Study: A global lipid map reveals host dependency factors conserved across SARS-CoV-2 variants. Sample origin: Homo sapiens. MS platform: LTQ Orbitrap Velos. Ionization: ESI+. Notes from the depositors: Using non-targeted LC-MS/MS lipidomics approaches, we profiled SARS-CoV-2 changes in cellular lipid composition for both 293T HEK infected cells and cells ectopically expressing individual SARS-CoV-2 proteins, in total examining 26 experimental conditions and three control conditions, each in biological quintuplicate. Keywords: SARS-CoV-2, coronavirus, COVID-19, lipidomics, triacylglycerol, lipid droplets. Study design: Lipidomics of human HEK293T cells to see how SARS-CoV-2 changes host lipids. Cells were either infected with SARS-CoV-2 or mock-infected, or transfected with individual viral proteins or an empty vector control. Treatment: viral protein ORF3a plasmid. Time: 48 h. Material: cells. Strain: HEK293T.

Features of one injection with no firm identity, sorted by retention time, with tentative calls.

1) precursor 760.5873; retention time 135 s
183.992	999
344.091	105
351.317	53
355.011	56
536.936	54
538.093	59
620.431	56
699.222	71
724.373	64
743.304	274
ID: Tentative composition C42H83NO8P+. Likely class: Glycerophospholipids. Estimated probability 0.90.
Peak formulas, by exact mass: 183.992 C7H5O4P+• | 620.431 C32H63NO8P+

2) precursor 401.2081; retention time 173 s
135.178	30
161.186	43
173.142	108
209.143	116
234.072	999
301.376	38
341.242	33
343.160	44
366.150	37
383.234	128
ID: Tentative composition C22H29N2O5+. This scan alone may not settle the call. Some main peaks are unassigned, so the spectrum may be mixed.

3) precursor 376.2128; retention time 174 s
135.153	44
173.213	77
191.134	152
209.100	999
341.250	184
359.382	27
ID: Composition C21H30NO5+; not identified further. This scan alone may not settle the call. Some main peaks are unassigned, so the spectrum may be mixed.

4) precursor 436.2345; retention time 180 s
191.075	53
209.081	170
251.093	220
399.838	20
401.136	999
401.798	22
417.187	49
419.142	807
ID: Composition C23H34NO7+; not identified further. This scan alone may not settle the call. Some main peaks are unassigned, so the spectrum may be mixed.

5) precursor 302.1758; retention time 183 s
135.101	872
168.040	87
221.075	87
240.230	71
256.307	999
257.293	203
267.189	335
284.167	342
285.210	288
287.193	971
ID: Tentative composition C18H24NO3+. Some main peaks are unassigned, so the spectrum may be mixed.

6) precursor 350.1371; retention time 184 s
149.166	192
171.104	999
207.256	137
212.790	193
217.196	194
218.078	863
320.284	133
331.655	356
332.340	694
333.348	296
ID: Tentative composition C19H21NNaO4+. Some main peaks are unassigned, so the spectrum may be mixed.

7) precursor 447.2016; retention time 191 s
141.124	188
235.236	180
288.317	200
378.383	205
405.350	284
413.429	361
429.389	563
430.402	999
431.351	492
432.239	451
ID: Tentative composition C23H28N4NaO4+. Another ion of the same compound would help confirm this. Some main peaks are unassigned, so the spectrum may be mixed.

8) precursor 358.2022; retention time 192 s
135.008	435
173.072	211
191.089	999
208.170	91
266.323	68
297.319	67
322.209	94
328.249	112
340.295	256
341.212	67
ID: Tentative composition C21H28NO4+. Some main peaks are unassigned, so the spectrum may be mixed.
